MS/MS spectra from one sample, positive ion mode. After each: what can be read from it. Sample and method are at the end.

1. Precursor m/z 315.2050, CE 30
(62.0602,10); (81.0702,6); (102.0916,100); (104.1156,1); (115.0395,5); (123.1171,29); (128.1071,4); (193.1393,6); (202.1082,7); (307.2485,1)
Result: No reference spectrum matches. No formula scored well. Fragments with one fitting formula: 123.1171 C9H15+, 115.0395 C5H7O3+, 102.0916 C5H12NO+, 81.0702 C6H9+, 62.0602 C2H8NO+. Retention 3.4 min.

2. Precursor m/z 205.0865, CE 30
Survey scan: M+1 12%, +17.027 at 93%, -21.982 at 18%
(90.8750,15); (100.5776,13); (102.9638,16); (144.5953,13); (149.0234,100) C8H5O3+ (C4H8 lost); (156.4286,13); (187.5697,13)
Result: Ion formula C12H13O3+; adduct and structure open. Estimated probability 1.00. Retention 3.4 min.
Candidates for C12H14O4 [M+H-H2O]+, with the chance of each: Monobutyl phthalate, CCCCOC(=O)c1ccccc1C(=O)O, p=14%; other, p=86%

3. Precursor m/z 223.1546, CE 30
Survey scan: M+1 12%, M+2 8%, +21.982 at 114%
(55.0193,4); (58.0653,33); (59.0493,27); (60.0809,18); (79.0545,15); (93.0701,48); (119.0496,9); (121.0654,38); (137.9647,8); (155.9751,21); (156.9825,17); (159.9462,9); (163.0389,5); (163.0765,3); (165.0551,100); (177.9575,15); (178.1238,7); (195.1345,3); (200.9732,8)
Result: Best ion formula, uncertain: C10H23O5+. Some main peaks are unassigned, so the spectrum may be mixed. Retention 3.4 min.

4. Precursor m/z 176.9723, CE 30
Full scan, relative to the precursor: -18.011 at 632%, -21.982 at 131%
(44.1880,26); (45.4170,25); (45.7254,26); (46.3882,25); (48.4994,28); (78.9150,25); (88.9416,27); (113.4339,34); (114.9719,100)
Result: Likely inorganic or metal-containing ion. A better scan would help confirm this. Estimated probability 0.78. Retention 3.4 min.

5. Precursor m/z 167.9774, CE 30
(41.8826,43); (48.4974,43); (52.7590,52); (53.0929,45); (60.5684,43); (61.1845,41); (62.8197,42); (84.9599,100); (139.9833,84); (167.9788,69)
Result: Likely inorganic or metal-containing ion. A better scan would help confirm this. Estimated probability 0.78. Retention 3.4 min.

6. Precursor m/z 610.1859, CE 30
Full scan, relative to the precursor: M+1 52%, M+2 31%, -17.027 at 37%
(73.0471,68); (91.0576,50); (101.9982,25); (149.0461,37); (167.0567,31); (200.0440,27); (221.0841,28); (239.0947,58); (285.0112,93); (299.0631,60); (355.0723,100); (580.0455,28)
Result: Likely siloxane background ion. Estimated probability 0.95. Retention 3.4 min.

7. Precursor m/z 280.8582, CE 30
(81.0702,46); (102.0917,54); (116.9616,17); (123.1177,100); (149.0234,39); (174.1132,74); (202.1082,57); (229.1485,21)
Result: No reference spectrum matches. No formula scored well. The spectrum may be mixed. Retention 3.4 min.

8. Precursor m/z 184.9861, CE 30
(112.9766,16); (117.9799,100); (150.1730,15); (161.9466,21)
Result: Likely inorganic or metal-containing ion. Estimated probability 0.65. The spectrum may be mixed. Retention 3.4 min.

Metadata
Acquired on: Thermo Orbitrap Exploris 120
Treatment: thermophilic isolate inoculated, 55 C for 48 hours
Material: sterilized milk culture
Strain: isolate BR2
Group: thermophile
Method: positive ion mode
This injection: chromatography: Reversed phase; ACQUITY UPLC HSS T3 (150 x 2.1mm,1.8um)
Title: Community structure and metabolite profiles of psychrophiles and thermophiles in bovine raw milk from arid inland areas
